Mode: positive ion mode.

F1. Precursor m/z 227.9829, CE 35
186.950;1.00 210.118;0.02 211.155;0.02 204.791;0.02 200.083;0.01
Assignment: Reads as inorganic or metal-containing ion. Elutes at 1124 s.

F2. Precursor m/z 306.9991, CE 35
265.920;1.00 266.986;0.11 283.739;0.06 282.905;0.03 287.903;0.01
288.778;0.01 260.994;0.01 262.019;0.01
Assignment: Reads as inorganic or metal-containing ion. Elutes at 1126 s.

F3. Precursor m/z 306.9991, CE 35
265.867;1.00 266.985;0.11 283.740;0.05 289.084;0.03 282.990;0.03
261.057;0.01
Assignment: Reads as inorganic or metal-containing ion. Elutes at 1129 s.

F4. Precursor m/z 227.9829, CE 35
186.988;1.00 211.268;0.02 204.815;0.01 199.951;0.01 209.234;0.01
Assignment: Reads as inorganic or metal-containing ion. Elutes at 1132 s.

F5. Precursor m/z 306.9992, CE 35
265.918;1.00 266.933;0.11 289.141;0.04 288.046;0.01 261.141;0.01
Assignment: Reads as inorganic or metal-containing ion. Elutes at 1134 s.

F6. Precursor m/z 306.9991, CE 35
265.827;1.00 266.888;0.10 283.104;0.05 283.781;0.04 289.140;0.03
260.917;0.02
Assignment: Reads as inorganic or metal-containing ion. Elutes at 1136 s.

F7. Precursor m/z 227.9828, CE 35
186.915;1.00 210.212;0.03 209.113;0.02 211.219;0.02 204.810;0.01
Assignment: Reads as inorganic or metal-containing ion. Elutes at 1138 s.

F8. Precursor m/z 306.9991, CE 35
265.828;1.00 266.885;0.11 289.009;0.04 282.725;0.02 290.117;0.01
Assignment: Reads as inorganic or metal-containing ion. Elutes at 1139 s.

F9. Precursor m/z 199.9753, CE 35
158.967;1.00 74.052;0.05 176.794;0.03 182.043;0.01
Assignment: Reads as inorganic or metal-containing ion. The spectrum may be mixed. Elutes at 1139 s.

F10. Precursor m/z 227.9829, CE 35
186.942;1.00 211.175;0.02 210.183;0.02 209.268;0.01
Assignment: Reads as inorganic or metal-containing ion. Elutes at 1140 s.

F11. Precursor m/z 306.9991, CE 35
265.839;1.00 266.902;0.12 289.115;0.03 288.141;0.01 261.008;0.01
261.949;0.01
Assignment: Reads as inorganic or metal-containing ion. Elutes at 1142 s.

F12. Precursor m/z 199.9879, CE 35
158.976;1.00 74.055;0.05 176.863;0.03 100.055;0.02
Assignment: Reads as inorganic or metal-containing ion. The spectrum may be mixed. Elutes at 1142 s.

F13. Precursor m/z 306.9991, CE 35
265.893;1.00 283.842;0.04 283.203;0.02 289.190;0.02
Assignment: Reads as inorganic or metal-containing ion. Elutes at 1145 s.

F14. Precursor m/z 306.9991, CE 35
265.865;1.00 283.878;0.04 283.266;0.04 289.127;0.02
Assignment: Reads as inorganic or metal-containing ion. Elutes at 1147 s.

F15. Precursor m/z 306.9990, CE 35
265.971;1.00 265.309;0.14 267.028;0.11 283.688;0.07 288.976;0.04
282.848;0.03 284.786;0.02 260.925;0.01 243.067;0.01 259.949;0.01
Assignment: Reads as inorganic or metal-containing ion. Elutes at 1152 s.

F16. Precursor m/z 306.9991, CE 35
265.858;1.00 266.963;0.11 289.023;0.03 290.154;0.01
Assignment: Reads as inorganic or metal-containing ion. Elutes at 1157 s.

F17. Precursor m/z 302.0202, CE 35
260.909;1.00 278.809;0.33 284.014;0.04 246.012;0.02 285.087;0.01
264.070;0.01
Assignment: Reads as inorganic or metal-containing ion. Elutes at 1158 s.

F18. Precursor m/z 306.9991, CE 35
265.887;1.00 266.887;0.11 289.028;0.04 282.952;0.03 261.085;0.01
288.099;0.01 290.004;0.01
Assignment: Reads as inorganic or metal-containing ion. Elutes at 1160 s.

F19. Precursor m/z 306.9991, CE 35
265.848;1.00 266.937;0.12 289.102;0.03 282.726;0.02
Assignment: Reads as inorganic or metal-containing ion. Elutes at 1162 s.

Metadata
Mass spectrometer: LTQ-Orbitrap XL (Thermo Fisher Scientific)
This injection: blank injection
Title: Physcomitrella patens metabolite analysis using stable isotopes
